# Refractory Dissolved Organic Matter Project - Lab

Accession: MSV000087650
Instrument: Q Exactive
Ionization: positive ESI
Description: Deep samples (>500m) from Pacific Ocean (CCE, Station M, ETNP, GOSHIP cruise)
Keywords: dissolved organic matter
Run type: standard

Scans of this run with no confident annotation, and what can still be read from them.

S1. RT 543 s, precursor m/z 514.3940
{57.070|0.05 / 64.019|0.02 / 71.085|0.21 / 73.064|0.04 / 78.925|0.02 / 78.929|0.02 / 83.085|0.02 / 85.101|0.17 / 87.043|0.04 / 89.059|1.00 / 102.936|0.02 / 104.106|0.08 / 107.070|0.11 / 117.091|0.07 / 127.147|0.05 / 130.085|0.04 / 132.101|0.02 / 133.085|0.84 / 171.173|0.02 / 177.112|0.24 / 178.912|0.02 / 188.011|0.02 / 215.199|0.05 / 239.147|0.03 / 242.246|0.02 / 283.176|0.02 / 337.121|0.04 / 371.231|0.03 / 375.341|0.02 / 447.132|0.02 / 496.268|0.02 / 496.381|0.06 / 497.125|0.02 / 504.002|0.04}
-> Low-mass fragments fit 133.085 C6H13O3+, 117.091 C6H13O2+, 107.070 C4H11O3+, 104.106 C5H14NO+, 89.059 C4H9O2+, 85.101 C6H13+, 71.085 C5H11+, 57.070 C4H9+. Possible markers: 133.085 (polyethylene glycol unit), 89.059 (polyethylene glycol unit).

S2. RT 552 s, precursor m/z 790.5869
{57.033|0.03 / 59.049|0.12 C3H7O+ / 87.044|0.02 / 87.057|0.02 / 99.080|0.07 C6H11O+ / 101.095|0.02 / 103.031|0.02 / 115.075|0.15 C6H11O2+ / 117.090|1.00 C6H13O2+ / 123.117|0.02 / 129.097|0.02 / 135.100|0.03 / 145.085|0.04 / 157.121|0.02 / 158.116|0.03 / 175.132|0.24 C9H19O3+ / 233.174|0.08 C12H25O4+ / 283.952|0.02 / 284.936|0.02 / 286.998|0.02 / 290.875|0.02 / 307.034|0.02 / 435.896|0.02 / 497.178|0.02 / 517.753|0.02 / 702.303|0.02}
-> Likely CC(O)COC(C)COC(C)COC(C)COC(C)COC(C)COC(C)COC(C)COC(C)COC(C)COC(C)COC(C)COC(C)CO (C39H80O14, [M+NH4]+). (p = 0.74).
Ranked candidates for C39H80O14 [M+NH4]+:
  CC(O)COC(C)COC(C)COC(C)COC(C)COC(C)COC(C)COC(C)COC(C)COC(C)COC(C)COC(C)COC(C)CO, p=0.74
  not listed, p=0.26

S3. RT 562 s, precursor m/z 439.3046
{81.070|0.36 C6H9+ / 85.064|0.53 C5H9O+ / 93.069|0.42 C7H9+ / 95.049|0.48 C6H7O+ / 95.085|0.59 C7H11+ / 99.043|1.00 C5H7O2+ / 99.080|0.31 C6H11O+ / 107.085|0.51 C8H11+ / 109.064|0.32 C7H9O+ / 109.101|0.90 C8H13+ / 111.080|0.32 C7H11O+ / 119.085|0.45 C9H11+ / 121.100|0.40 C9H13+ / 123.116|0.39 C9H15+ / 135.117|0.63 C10H15+ / 137.059|0.32 C8H9O2+ / 137.096|0.31 C9H13O+ / 141.090|0.67 C8H13O2+ / 145.100|0.42 C11H13+ / 147.117|0.32 C11H15+ / 151.112|0.44 C10H15O+ / 154.122|0.44 / 157.101|0.31 C12H13+ / 159.115|0.49 C12H15+ / 161.096|0.33 C11H13O+ / 161.132|0.65 C12H17+ / 163.111|0.37 C11H15O+ / 169.086|0.39 C9H13O3+ / 171.148|0.49 / 193.159|0.33 C13H21O+ / 211.148|0.30 C16H19+ / 219.173|0.46 C15H23O+ / 237.184|0.71 C15H25O2+ / 281.212|0.33 / 421.274|0.31 / 421.317|0.38}
-> Likely formula C25H42O6 ([M+H]+, ion C25H43O6+). (p = 0.84)

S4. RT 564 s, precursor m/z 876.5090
{85.065|0.11 C5H9O+ / 95.049|0.10 C6H7O+ / 95.085|0.10 C7H11+ / 107.085|0.11 C8H11+ / 119.086|0.10 C9H11+ / 121.065|0.12 C8H9O+ / 133.101|0.14 C10H13+ / 135.080|0.14 C9H11O+ / 139.075|0.16 C8H11O2+ / 145.101|0.10 C11H13+ / 149.095|0.21 C10H13O+ / 151.111|0.09 C10H15O+ / 161.096|0.23 C11H13O+ / 165.091|0.13 C10H13O2+ / 167.106|0.20 C10H15O2+ / 169.122|0.22 C10H17O2+ / 173.132|0.09 C13H17+ / 175.112|0.10 C12H15O+ / 177.090|0.24 C11H13O2+ / 179.106|0.15 C11H15O2+ / 183.101|0.18 C10H15O3+ / 191.107|0.19 C12H15O2+ / 195.101|0.61 C11H15O3+ / 209.117|0.18 C12H17O3+ / 213.111|1.00 C11H17O4+ / 257.153|0.29 C17H21O2+ / 259.169|0.13 C17H23O2+ / 275.162|0.32 C17H23O3+ / 293.137|0.18 C16H21O5+ / 311.150|0.11 C19H21NO3+• / 335.149|0.18 C18H23O6+ / 339.233|0.09 / 353.158|0.13 C18H25O7+ / 397.239|0.09 / 439.288|0.08 C21H43O9+ / 533.279|0.10 C22H45O14+}
-> [M+NH4]+ of C47H70O14; probably pectenotoxin 2, CC1=CC(C)CC2(C)CCC(O2)C23CCC(C)(CC(O2)C2OC(C)(CC2=O)C(O)C2CCC4(CCCC(O4)C(C)C(=O)OC4CC(C5(O)OCCC(C)C5O)OC4C=C1)O2)O3 or a near isomer. (p = 0.82).
Ranked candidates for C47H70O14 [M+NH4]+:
  pectenotoxin 2, CC1=CC(C)CC2(C)CCC(O2)C23CCC(C)(CC(O2)C2OC(C)(CC2=O)C(O)C2CCC4(CCCC(O4)C(C)C(=O)OC4CC(C5(O)OCCC(C)C5O)OC4C=C1)O2)O3, p=0.46
  CC1=CC(C)CC2(C)CCC(O2)C23CCC(C)(CC(O2)C2OC(C)(CC2=O)C2OC4(CCCC(O4)C(C)C(=O)OC4CC(C5(O)OCCC(C)C5O)OC4C=C1)CCC2O)O3, p=0.10
  not listed, p=0.44

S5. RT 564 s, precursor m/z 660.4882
{64.096|0.07 / 66.071|0.05 / 71.085|0.15 C5H11+ / 73.065|0.05 C4H9O+ / 77.927|0.06 / 81.993|0.05 / 85.101|0.21 C6H13+ / 87.044|0.13 C4H7O2+ / 89.059|1.00 C4H9O2+ / 107.070|0.05 C4H11O3+ / 111.906|0.05 / 117.091|0.08 C6H13O2+ / 121.948|0.05 / 124.927|0.04 / 133.005|0.05 / 133.085|0.74 C6H13O3+ / 141.162|0.08 / 177.111|0.14 C8H17O4+ / 199.058|0.09 / 308.755|0.05 / 338.392|0.05 / 343.105|0.05 / 423.074|0.05 / 474.272|0.04 / 611.177|0.05 / 618.309|0.05}
-> Tentatively CCCCCCCCCCOCCOCCOCCOCCOCCOCCOCCOCCOCCOCCOCCO or a related isomer (C32H66O12, [M+NH4]+). Class: Organooxygen compounds. (p = 0.58).
Ranked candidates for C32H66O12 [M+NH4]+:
  CCCCCCCCCCOCCOCCOCCOCCOCCOCCOCCOCCOCCOCCOCCO, p=0.58
  not listed, p=0.42

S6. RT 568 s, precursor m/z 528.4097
{57.070|0.07 C4H9+ / 71.085|0.16 C5H11+ / 73.064|0.05 C4H9O+ / 83.085|0.04 / 85.101|0.27 C6H13+ / 87.044|0.05 C4H7O2+ / 89.059|1.00 C4H9O2+ / 99.116|0.03 / 107.070|0.09 C4H11O3+ / 117.091|0.07 C6H13O2+ / 120.141|0.01 / 130.086|0.04 / 131.070|0.02 / 133.086|0.89 C6H13O3+ / 135.080|0.01 / 135.102|0.02 / 141.164|0.06 C10H21+ / 151.096|0.03 / 152.107|0.01 / 175.095|0.01 / 177.112|0.26 C8H17O4+ / 177.207|0.01 / 180.102|0.07 C10H14NO2+ / 185.190|0.03 / 221.140|0.02 / 229.217|0.04 / 235.164|0.04 / 236.128|0.14 C13H18NO3+ / 273.246|0.02 / 275.203|0.03 / 283.176|0.04 / 312.293|0.01 / 327.204|0.02 / 371.232|0.04 / 387.158|0.01 / 511.386|0.01}
-> [M+NH4]+ of C26H54O9; probably CCCCCCCCCCOCCOCCOCCOCCOCCOCCOCCOCCO or a near isomer. Class: Organooxygen compounds. (p = 0.70).
Ranked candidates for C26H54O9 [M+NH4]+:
  CCCCCCCCCCOCCOCCOCCOCCOCCOCCOCCOCCO, p=0.70
  not listed, p=0.30

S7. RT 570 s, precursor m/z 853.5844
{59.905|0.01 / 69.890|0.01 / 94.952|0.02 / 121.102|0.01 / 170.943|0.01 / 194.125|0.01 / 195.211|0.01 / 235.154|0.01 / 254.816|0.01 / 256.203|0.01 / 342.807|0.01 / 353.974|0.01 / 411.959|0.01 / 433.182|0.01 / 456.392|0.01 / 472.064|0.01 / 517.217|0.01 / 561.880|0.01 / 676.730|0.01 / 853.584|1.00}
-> Ion formula C42H86NaO15+; adduct and structure open. This ion alone may not settle the call.

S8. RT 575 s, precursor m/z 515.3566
{57.070|0.20 C4H9+ / 87.043|0.14 C4H7O2+ / 89.059|1.00 / 93.069|0.18 C7H9+ / 105.069|0.17 C8H9+ / 107.085|0.22 C8H11+ / 109.064|0.17 C7H9O+ / 109.100|0.20 C8H13+ / 115.074|0.14 C6H11O2+ / 119.085|0.18 C9H11+ / 121.065|0.61 C8H9O+ / 121.100|0.18 C9H13+ / 133.086|0.87 / 133.100|0.24 C10H13+ / 135.079|0.21 C9H11O+ / 135.116|0.14 C10H15+ / 145.100|0.15 C11H13+ / 147.080|0.39 C10H11O+ / 149.095|0.14 C10H13O+ / 157.100|0.18 C12H13+ / 159.116|0.17 C12H15+ / 161.095|0.16 C11H13O+ / 163.111|0.14 C11H15O+ / 165.090|0.68 C10H13O2+ / 173.095|0.14 C12H13O+ / 175.110|0.15 C12H15O+ / 177.111|0.16 / 177.126|0.17 C12H17O+ / 191.105|0.16 / 193.121|0.18 C12H17O2+ / 197.131|0.14 C15H17+ / 209.117|0.29 C12H17O3+ / 213.126|0.16 C15H17O+ / 233.189|0.91 C16H25O+ / 277.216|0.90 C18H29O2+ / 497.284|0.22}
-> [M+H]+ of C28H50O8; best candidate, uncertain: CC(C)(C)CC(C)(C)c1ccc(OCCOCCOCCOCCOCCOCCOCCO)cc1. (p = 0.66).
Ranked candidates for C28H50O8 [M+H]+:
  CC(C)(C)CC(C)(C)c1ccc(OCCOCCOCCOCCOCCOCCOCCO)cc1, p=0.66
  not listed, p=0.34

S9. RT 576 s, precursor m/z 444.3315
{89.059|0.89 / 90.063|0.14 / 95.085|0.25 C7H11+ / 109.101|0.21 C8H13+ / 121.064|0.47 C8H9O+ / 125.096|0.32 C8H13O+ / 133.085|0.69 / 165.091|0.75 C10H13O2+ / 174.061|0.12 / 176.156|0.12 C13H20+• / 191.179|0.50 C14H23+ / 209.116|0.25 C12H17O3+ / 222.040|0.13 / 233.189|0.28 C16H25O+ / 277.216|0.43 / 280.019|0.15 / 315.180|1.00 C16H27O6+ / 315.695|0.12 / 318.015|0.13 / 359.723|0.11 / 362.440|0.15 / 398.150|0.12 / 412.213|0.22 / 432.000|0.25 / 433.004|0.14}
-> Ion formula C24H46NO6+; adduct and structure open. This scan alone may not settle the call. (p = 0.94)

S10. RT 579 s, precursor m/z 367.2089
{95.085|0.01 C7H11+ / 101.060|0.01 C5H9O2+ / 109.101|0.01 C8H13+ / 121.101|0.01 C9H13+ / 123.116|0.01 C9H15+ / 131.085|0.01 C10H11+ / 133.100|0.01 C10H13+ / 135.116|0.01 C10H15+ / 147.080|0.01 C10H11O+ / 147.116|0.01 C11H15+ / 157.096|0.02 / 159.116|0.01 C12H15+ / 161.095|0.01 C11H13O+ / 171.116|0.01 C13H15+ / 173.096|0.01 C12H13O+ / 179.106|0.01 C11H15O2+ / 183.062|0.01 C7H12NaO4+ / 199.040|0.01 / 199.111|0.01 C14H15O+ / 211.095|0.01 / 225.109|0.04 C10H18NaO4+ / 239.124|0.02 C11H20NaO4+ / 253.140|0.01 C12H22NaO4+ / 265.140|0.02 C13H22NaO4+ / 275.201|0.01 / 293.152|0.01 / 293.213|0.01 / 307.170|0.01 / 317.212|0.01 / 317.247|0.01 / 331.263|0.01 / 335.164|0.01 / 349.180|0.01 / 349.217|0.02 / 349.274|0.01 / 367.207|1.00 C18H32NaO6+ (precursor)}
-> Ion formula probably C18H32NaO6+. (p = 0.84)

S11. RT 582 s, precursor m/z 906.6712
{59.049|0.11 C3H7O+ / 68.041|0.03 / 81.114|0.03 / 87.044|0.05 C4H7O2+ / 97.065|0.04 / 99.080|0.07 C6H11O+ / 101.095|0.03 / 115.075|0.14 C6H11O2+ / 117.091|1.00 C6H13O2+ / 135.018|0.02 / 142.037|0.02 / 145.085|0.05 C7H13O3+ / 146.105|0.02 / 146.979|0.03 / 157.122|0.04 / 160.182|0.02 / 175.133|0.26 C9H19O3+ / 223.869|0.03 / 233.173|0.09 C12H25O4+ / 261.151|0.03 / 303.172|0.02 / 309.874|0.02 / 341.691|0.02 / 352.288|0.03 / 420.032|0.03 / 452.198|0.02 / 469.688|0.02 / 594.100|0.02 / 755.823|0.02 / 884.522|0.02 / 889.422|0.02}
-> Likely CC(O)COC(C)COC(C)COC(C)COC(C)COC(C)COC(C)COC(C)COC(C)COC(C)COC(C)COC(C)COC(C)COC(C)COC(C)CO (C45H92O16, [M+NH4]+). (p = 0.75).
Ranked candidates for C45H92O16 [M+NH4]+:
  CC(O)COC(C)COC(C)COC(C)COC(C)COC(C)COC(C)COC(C)COC(C)COC(C)COC(C)COC(C)COC(C)COC(C)COC(C)CO, p=0.75
  not listed, p=0.25

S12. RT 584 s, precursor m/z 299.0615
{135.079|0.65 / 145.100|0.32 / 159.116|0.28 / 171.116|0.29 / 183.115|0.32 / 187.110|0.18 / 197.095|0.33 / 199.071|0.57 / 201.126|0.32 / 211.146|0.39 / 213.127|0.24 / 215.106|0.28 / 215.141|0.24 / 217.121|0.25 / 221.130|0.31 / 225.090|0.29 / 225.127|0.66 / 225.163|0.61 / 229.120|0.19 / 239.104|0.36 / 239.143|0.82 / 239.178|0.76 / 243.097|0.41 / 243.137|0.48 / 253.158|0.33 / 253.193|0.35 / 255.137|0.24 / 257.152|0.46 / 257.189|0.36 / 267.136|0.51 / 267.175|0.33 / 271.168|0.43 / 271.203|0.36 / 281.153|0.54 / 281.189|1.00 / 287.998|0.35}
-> Unknown.

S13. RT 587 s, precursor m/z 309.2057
{81.069|0.17 C6H9+ / 83.085|0.11 C6H11+ / 95.085|0.27 C7H11+ / 107.085|0.15 C8H11+ / 109.101|0.40 C8H13+ / 111.080|0.13 C7H11O+ / 119.085|0.13 C9H11+ / 121.101|0.25 C9H13+ / 123.117|0.16 C9H15+ / 125.096|0.12 C8H13O+ / 133.101|0.21 C10H13+ / 135.116|0.21 C10H15+ / 137.096|0.12 C9H13O+ / 137.132|0.12 C10H17+ / 147.116|0.23 C11H15+ / 149.132|0.19 C11H17+ / 151.112|0.11 C10H15O+ / 159.117|0.11 C12H15+ / 161.132|0.18 C12H17+ / 163.148|0.13 C12H19+ / 165.127|0.16 C11H17O+ / 175.148|0.13 C13H19+ / 179.106|0.12 C11H15O2+ / 179.142|0.13 C12H19O+ / 193.122|0.43 C12H17O2+ / 209.116|0.21 C12H17O3+ / 221.116|0.24 C13H17O3+ / 221.153|0.21 C14H21O2+ / 231.211|0.14 C17H27+ / 249.126|0.11 / 249.182|0.20 / 249.219|0.13 / 259.205|0.20 / 277.180|0.54 C17H25O3+ / 277.216|1.00 / 291.234|0.31}
-> Ion formula C18H29O4+; adduct and structure open. (p = 0.99)

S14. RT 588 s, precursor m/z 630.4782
{57.069|0.11 C4H9+ / 62.964|0.02 / 71.085|0.14 C5H11+ / 73.065|0.05 C4H9O+ / 83.085|0.03 / 85.101|0.22 C6H13+ / 87.043|0.10 C4H7O2+ / 89.059|1.00 C4H9O2+ / 107.070|0.11 C4H11O3+ / 117.090|0.10 C6H13O2+ / 130.085|0.03 / 133.086|0.91 C6H13O3+ / 149.095|0.08 C10H13O+ / 155.179|0.05 C11H23+ / 177.112|0.22 C8H17O4+ / 189.899|0.04 / 212.154|0.03 / 239.148|0.03 / 399.809|0.03 / 578.069|0.03 / 584.336|0.03}
-> Tentatively CCCCCCCCCCCOCCOCCOCCOCCOCCOCCOCCOCCOCCOCCO or a related isomer (C31H64O11, [M+NH4]+). (p = 0.59).
Ranked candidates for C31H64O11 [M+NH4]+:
  CCCCCCCCCCCOCCOCCOCCOCCOCCOCCOCCOCCOCCOCCO, p=0.59
  not listed, p=0.41

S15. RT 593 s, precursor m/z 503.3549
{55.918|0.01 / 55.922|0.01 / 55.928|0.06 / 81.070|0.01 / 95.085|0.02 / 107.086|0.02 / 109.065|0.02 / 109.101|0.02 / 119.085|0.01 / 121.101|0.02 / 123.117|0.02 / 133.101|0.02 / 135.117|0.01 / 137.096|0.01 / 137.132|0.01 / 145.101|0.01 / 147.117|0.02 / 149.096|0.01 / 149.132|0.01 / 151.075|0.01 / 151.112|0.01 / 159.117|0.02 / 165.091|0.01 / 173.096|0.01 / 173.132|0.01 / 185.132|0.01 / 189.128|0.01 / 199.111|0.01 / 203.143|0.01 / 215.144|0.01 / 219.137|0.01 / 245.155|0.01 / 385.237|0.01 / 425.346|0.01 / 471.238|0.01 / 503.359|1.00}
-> Low-mass fragments fit 173.132 C13H17+, 165.091 C10H13O2+, 159.117 C12H15+, 151.075 C9H11O2+, 149.132 C11H17+, 149.096 C10H13O+, 145.101 C11H13+, 137.132 C10H17+, 137.096 C9H13O+, 135.117 C10H15+, 133.101 C10H13+, 123.117 C9H15+, 121.101 C9H13+, 119.085 C9H11+, 109.101 C8H13+, 109.065 C7H9O+, 107.086 C8H11+, 95.085 C7H11+, 81.070 C6H9+.

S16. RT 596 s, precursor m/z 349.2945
{57.070|0.10 C4H9+ / 71.085|0.17 C5H11+ / 85.101|0.17 C6H13+ / 89.059|1.00 / 95.086|0.05 C7H11+ / 97.101|0.04 / 99.116|0.03 / 107.070|0.16 C4H11O3+ / 107.085|0.03 / 109.101|0.05 C8H13+ / 119.085|0.03 / 121.101|0.04 / 123.079|0.03 / 123.117|0.04 / 130.086|0.04 / 133.086|0.61 / 135.080|0.03 / 137.096|0.03 / 147.116|0.03 / 149.096|0.03 / 149.131|0.03 / 151.096|0.13 C6H15O4+ / 159.117|0.03 / 163.110|0.03 / 177.112|0.09 / 195.122|0.30 C8H19O5+ / 271.206|0.03 / 275.200|0.15 / 289.215|0.11 / 299.199|0.06 / 303.231|0.03 / 317.211|0.30 / 317.246|0.03 / 321.242|0.17 / 331.226|0.08 / 331.256|0.09}
-> Tentatively 2-[2-[2-(2-undecoxyethoxy)ethoxy]ethoxy]ethanol, CCCCCCCCCCCOCCOCCOCCOCCO or a related isomer (C19H40O5, [M+H]+). Class: Organooxygen compounds. (p = 0.50).
Ranked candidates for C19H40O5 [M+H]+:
  2-[2-[2-(2-undecoxyethoxy)ethoxy]ethoxy]ethanol, CCCCCCCCCCCOCCOCCOCCOCCO, p=0.29
  not listed, p=0.71
